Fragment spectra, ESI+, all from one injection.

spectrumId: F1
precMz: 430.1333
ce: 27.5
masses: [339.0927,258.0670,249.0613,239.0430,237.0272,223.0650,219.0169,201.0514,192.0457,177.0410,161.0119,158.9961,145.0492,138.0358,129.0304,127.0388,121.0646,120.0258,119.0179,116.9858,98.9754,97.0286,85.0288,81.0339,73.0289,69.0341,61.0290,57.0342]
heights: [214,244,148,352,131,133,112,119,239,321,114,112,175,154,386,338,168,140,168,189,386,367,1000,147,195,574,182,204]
ann: ["C12H19O11+ (C6H5N lost)",null,null,"C10H9NO6+•","C10H7NO6+•",null,null,null,null,"C9H7NO3+•",null,null,"C6H9O4+",null,null,"C6H7O3+","C8H9O+",null,null,null,null,"C5H5O2+","C4H5O2+","C5H5O+","C3H5O2+","C4H5O+","C2H5O2+","C3H5O+"]
Interpretation: Best ion formula, uncertain: C18H24NO11+. Confidence 0.76.

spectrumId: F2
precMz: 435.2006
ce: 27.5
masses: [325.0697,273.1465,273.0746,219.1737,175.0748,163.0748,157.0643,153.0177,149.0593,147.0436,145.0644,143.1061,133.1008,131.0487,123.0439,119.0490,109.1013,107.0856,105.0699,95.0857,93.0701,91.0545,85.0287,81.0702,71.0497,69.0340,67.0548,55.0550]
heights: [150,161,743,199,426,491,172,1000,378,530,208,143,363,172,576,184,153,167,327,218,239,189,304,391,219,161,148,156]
ann: [null,null,"C15H13O5+","C15H23O+","C11H11O2+","C10H11O2+","C11H9O+","C7H5O4+","C9H9O2+","C9H7O2+","C10H9O+","C8H15O2+","C10H13+","C9H7O+","C7H7O2+","C8H7O+","C8H13+","C8H11+","C8H9+","C7H11+","C7H9+","C7H7+","C4H5O2+","C6H9+","C4H7O+","C4H5O+","C5H7+","C4H7+"]
Interpretation: Best ion formula, uncertain: C23H31O8+. Confidence 0.61.

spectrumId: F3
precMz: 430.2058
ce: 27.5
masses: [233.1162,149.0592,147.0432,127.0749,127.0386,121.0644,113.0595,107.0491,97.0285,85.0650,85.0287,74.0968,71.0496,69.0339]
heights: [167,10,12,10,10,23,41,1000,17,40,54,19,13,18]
ann: ["C14H17O3+",null,null,null,null,null,"C6H9O2+","C7H7O+",null,"C5H9O+","C4H5O2+",null,null,null]
Interpretation: Best ion formula, uncertain: C20H32NO9+. Confidence 0.61.

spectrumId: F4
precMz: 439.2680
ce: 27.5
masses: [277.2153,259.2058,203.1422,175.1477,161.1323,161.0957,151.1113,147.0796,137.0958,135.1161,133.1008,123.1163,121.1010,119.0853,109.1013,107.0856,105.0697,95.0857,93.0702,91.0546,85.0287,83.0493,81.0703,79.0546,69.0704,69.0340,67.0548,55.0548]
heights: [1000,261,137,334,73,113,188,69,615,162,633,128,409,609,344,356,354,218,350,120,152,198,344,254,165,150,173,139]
ann: ["C18H29O2+","C18H27O+","C14H19O+","C13H19+","C12H17+","C11H13O+","C10H15O+","C10H11O+","C9H13O+","C10H15+","C10H13+","C9H15+","C9H13+","C9H11+","C8H13+","C8H11+","C8H9+","C7H11+","C7H9+","C7H7+","C4H5O2+","C5H7O+","C6H9+","C6H7+","C5H9+","C4H5O+","C5H7+","C4H7+"]
Interpretation: Best ion formula, uncertain: C24H39O7+. Confidence 0.78.

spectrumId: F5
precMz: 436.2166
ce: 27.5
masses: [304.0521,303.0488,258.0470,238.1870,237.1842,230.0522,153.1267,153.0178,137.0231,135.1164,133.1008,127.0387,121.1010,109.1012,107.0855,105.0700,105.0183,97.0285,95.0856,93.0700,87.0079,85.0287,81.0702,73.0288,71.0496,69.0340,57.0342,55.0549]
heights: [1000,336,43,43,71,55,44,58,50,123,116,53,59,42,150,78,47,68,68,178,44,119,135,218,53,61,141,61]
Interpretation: C19H34NO10+; most likely C19H30O10 as [M+NH4]+. No structure assigned. Some main peaks are unassigned, so the spectrum may be mixed.

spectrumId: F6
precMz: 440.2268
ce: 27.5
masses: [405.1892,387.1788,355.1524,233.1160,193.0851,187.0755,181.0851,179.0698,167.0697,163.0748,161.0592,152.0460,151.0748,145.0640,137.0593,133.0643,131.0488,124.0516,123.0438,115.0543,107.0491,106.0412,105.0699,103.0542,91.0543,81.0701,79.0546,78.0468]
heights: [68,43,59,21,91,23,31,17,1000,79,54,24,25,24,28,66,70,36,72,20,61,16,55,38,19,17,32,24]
ann: ["C22H29O7+ (H2O + NH3 lost)","C22H27O6+ (2 H2O + NH3 lost)","C21H23O5+ (CH11NO3 lost)",null,"C11H13O3+",null,null,null,"C9H11O3+","C10H11O2+","C10H9O2+",null,null,null,null,"C9H9O+","C9H7O+",null,"C7H7O2+",null,"C7H7O+",null,"C8H9+",null,null,null,null,null]
Interpretation: [M+NH4]+ of C22H30O8; best candidate, uncertain: 5,5'-Dimethoxysecoisolariciresinol, COc1cc(CC(CO)C(CO)Cc2cc(OC)c(O)c(OC)c2)cc(OC)c1O. Class: Dibenzylbutane lignans. Confidence 0.53.
Structure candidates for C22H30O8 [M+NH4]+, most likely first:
- 5,5'-Dimethoxysecoisolariciresinol, COc1cc(CC(CO)C(CO)Cc2cc(OC)c(O)c(OC)c2)cc(OC)c1O, p=53%
- not listed, p=47%

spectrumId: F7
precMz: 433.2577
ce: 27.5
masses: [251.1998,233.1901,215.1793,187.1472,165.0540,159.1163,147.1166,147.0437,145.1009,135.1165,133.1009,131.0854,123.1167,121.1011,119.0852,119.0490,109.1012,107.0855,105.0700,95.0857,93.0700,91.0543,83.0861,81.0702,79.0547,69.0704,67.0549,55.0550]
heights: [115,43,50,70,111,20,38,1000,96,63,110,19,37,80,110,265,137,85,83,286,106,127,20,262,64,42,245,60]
ann: ["C16H27O2+","C16H25O+","C16H23+","C14H19+","C9H9O3+",null,null,"C9H7O2+","C11H13+","C10H15+","C10H13+",null,null,"C9H13+","C9H11+","C8H7O+","C8H13+","C8H11+","C8H9+","C7H11+","C7H9+","C7H7+",null,"C6H9+","C6H7+","C5H9+","C5H7+","C4H7+"]
Interpretation: C25H37O6+; most likely C25H36O6 as [M+H]+. No structure assigned. Confidence 0.84.

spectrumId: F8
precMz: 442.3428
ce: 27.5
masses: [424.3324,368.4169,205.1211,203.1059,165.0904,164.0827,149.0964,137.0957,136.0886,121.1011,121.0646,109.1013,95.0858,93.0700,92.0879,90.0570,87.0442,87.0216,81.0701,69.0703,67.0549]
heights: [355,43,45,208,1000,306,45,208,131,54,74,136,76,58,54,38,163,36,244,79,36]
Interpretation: Neutral losses: H2O to 424.3324. Formula candidates: C27H44N3O2+ (score 0.68, explains 89%). If right, neutral C27H43N3O2, [M+H]+. Under C27H44N3O2+: fragments: 424.3324 C27H42N3O+, 203.1059 C13H15O2+, 165.0904 C10H13O2+, 149.0964 C10H13O+, 137.0957 C9H13O+, 121.1011 C9H13+, 121.0646 C8H9O+, 109.1013 C8H13+, 95.0858 C7H11+, 93.0700 C7H9+, 87.0442 C4H7O2+, 81.0701 C6H9+, 69.0703 C5H9+.

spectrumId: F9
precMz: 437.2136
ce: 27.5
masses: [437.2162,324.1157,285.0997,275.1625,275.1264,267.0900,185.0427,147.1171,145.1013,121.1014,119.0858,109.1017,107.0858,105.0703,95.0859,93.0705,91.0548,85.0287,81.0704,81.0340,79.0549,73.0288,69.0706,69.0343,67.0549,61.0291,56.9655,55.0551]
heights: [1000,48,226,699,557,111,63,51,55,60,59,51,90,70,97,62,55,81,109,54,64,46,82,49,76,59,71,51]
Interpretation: Best ion formula, uncertain: C21H34NaO8+.

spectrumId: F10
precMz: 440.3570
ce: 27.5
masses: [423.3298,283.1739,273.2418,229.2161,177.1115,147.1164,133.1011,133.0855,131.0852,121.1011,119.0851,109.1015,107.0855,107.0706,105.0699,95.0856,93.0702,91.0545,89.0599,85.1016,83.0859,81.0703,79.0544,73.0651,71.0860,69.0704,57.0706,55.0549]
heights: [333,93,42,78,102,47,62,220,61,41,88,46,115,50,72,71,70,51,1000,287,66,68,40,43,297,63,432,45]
ann: ["C22H47O7+ (NH3 lost)","C12H27O7+",null,"C14H29O2+","C8H17O4+","C11H15+","C10H13+","C6H13O3+","C10H11+","C9H13+","C9H11+","C8H13+","C8H11+","C4H11O3+","C8H9+","C7H11+","C7H9+","C7H7+","C4H9O2+","C6H13+","C6H11+","C6H9+","C6H7+","C4H9O+","C5H11+","C5H9+","C4H9+","C4H7+"]
Interpretation: [M+NH4]+ of C22H46O7; a weak lead is CCCCCCCCCCOCCOCCOCCOCCOCCOCCO or something close to it. Confidence 0.51.
Structure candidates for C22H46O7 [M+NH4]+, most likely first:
- CCCCCCCCCCOCCOCCOCCOCCOCCOCCO, p=35%
- not listed, p=65%

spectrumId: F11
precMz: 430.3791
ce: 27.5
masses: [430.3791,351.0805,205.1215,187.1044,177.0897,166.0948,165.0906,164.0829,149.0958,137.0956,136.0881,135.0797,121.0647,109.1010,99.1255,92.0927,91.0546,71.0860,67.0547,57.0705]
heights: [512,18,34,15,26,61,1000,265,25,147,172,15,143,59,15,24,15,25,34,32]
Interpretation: By mass alone: 137.0956 C9H13O+, 121.0647 C8H9O+, 109.1010 C8H13+.

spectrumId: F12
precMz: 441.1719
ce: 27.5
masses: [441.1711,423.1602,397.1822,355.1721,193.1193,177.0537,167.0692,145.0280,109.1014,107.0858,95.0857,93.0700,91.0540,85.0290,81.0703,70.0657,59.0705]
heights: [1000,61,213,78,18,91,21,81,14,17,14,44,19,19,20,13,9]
ann: ["C19H30NaO10+ (precursor)",null,"C18H30NaO8+ (CO2 lost)","C16H28NaO7+ (C3H2O3 lost)","C10H18NaO2+","C10H9O3+","C9H11O3+","C9H5O2+","C8H13+","C8H11+","C7H11+","C7H9+","C7H7+","C4H5O2+","C6H9+",null,null]
Interpretation: Best ion formula, uncertain: C19H30NaO10+. Confidence 0.61.

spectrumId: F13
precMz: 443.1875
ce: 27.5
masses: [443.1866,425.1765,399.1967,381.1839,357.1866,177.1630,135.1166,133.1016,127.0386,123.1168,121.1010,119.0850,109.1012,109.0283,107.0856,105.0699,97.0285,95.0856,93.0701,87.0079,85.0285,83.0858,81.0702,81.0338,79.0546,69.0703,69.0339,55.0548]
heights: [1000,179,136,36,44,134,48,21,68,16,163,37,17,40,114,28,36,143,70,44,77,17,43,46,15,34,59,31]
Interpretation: Neutral losses: H2O to 425.1765, C3H2O3 to 357.1866. By mass alone: 135.1166 C10H15+, 133.1016 C10H13+, 127.0386 C6H7O3+, 123.1168 C9H15+, 121.1010 C9H13+, 119.0850 C9H11+, 109.1012 C8H13+, 109.0283 C6H5O2+, 107.0856 C8H11+, 105.0699 C8H9+, 97.0285 C5H5O2+, 95.0856 C7H11+, 93.0701 C7H9+, 87.0079 C3H3O3+, 85.0285 C4H5O2+, 83.0858 C6H11+, 81.0702 C6H9+, 81.0338 C5H5O+, 79.0546 C6H7+, 69.0703 C5H9+, 69.0339 C4H5O+. Formula candidates: C16H31N2O12+ (score 0.30, explains 96%).

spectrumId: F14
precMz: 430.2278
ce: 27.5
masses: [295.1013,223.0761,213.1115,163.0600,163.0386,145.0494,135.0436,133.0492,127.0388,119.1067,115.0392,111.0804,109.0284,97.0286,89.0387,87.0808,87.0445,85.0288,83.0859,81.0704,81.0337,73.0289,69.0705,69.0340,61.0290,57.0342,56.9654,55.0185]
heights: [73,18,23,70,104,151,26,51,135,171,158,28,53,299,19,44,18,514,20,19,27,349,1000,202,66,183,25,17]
ann: [null,null,null,"C6H11O5+","C9H7O3+","C6H9O4+",null,"C5H9O4+","C6H7O3+","C6H15O2+","C5H7O3+",null,"C6H5O2+","C5H5O2+",null,"C5H11O+",null,"C4H5O2+",null,null,null,"C3H5O2+","C5H9+","C4H5O+","C2H5O2+","C3H5O+",null,null]
Interpretation: Best ion formula, uncertain: C17H36NO11+. Confidence 0.70.

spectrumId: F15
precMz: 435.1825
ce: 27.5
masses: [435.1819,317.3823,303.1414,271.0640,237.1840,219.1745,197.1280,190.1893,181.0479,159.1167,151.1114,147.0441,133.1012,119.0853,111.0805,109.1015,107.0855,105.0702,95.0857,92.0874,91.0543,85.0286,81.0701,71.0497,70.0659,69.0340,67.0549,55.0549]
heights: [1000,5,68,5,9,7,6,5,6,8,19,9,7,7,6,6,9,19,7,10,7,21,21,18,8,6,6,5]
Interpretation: Neutral losses: C5H8O4 to 303.1414. By mass alone: 159.1167 C12H15+, 151.1114 C10H15O+, 133.1012 C10H13+, 119.0853 C9H11+, 111.0805 C7H11O+, 109.1015 C8H13+, 107.0855 C8H11+, 105.0702 C8H9+, 95.0857 C7H11+, 91.0543 C7H7+, 85.0286 C4H5O2+, 81.0701 C6H9+.

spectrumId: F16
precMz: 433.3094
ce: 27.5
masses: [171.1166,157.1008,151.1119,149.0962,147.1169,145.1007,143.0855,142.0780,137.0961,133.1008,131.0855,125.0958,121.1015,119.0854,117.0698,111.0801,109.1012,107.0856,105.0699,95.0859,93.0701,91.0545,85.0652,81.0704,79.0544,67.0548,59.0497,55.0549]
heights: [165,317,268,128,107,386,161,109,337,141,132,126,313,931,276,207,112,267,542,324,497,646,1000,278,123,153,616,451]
ann: ["C13H15+","C12H13+","C10H15O+","C10H13O+","C11H15+","C11H13+","C11H11+","C11H10+•","C9H13O+","C10H13+","C10H11+","C8H13O+","C9H13+","C9H11+","C9H9+","C7H11O+","C8H13+","C8H11+","C8H9+","C7H11+","C7H9+","C7H7+","C5H9O+","C6H9+","C6H7+","C5H7+","C3H7O+","C4H7+"]
Interpretation: Best ion formula, uncertain: C30H41O2+. Class: Prenol lipids. Confidence 0.81.
Structure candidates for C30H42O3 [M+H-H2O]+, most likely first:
- CC(C=CC=C(C)C=CC1=C(C)CC(O)CC1(C)C)=CC=CC=C(C)C=CC(=O)C(C)(C)O, p=6%
- CC(C=CC=C(C)C=CC12OC1(C)CC(O)CC2(C)C)=CC=CC=C(C)C=CC=C(C)CO (in silico), p=5%
- not listed, p=89%

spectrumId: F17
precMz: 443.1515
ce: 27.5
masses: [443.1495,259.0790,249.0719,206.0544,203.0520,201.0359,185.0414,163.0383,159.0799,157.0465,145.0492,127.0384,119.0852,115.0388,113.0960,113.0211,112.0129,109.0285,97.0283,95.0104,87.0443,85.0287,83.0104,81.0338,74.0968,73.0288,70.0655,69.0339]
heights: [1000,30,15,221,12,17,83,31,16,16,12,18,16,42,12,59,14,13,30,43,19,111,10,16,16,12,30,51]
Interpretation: By mass alone: 119.0852 C9H11+, 115.0388 C5H7O3+, 113.0960 C7H13O+, 109.0285 C6H5O2+, 97.0283 C5H5O2+, 87.0443 C4H7O2+, 85.0287 C4H5O2+, 81.0338 C5H5O+, 74.0968 C4H12N+, 73.0288 C3H5O2+, 70.0655 C4H8N+, 69.0339 C4H5O+.

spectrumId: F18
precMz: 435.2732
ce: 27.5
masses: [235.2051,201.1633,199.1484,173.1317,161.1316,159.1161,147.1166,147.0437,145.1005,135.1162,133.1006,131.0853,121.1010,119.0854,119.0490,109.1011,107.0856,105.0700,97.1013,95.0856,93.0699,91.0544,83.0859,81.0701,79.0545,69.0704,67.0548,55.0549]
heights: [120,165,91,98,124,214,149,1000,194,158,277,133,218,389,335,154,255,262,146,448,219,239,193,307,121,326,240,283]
ann: ["C16H27O+","C15H21+","C15H19+","C13H17+","C12H17+","C12H15+","C11H15+","C9H7O2+","C11H13+","C10H15+","C10H13+","C10H11+","C9H13+","C9H11+","C8H7O+","C8H13+","C8H11+","C8H9+","C7H13+","C7H11+","C7H9+","C7H7+","C6H11+","C6H9+","C6H7+","C5H9+","C5H7+","C4H7+"]
Interpretation: C25H39O6+; most likely C25H38O6 as [M+H]+. No structure assigned. Confidence 0.84.

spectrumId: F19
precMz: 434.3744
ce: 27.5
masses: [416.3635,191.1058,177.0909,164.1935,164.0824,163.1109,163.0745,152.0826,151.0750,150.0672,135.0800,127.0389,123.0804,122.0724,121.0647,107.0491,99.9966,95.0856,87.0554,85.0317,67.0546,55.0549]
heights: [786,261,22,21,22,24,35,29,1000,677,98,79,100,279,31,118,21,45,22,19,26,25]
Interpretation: Neutral losses: H2O to 416.3635. By mass alone: 135.0800 C9H11O+, 127.0389 C6H7O3+, 123.0804 C8H11O+, 107.0491 C7H7O+. Formula candidates: C26H48N3O2+ (score 0.14, explains 86%).

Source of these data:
Study organism: Nerium oleander
MS platform: Q Exactive
Project: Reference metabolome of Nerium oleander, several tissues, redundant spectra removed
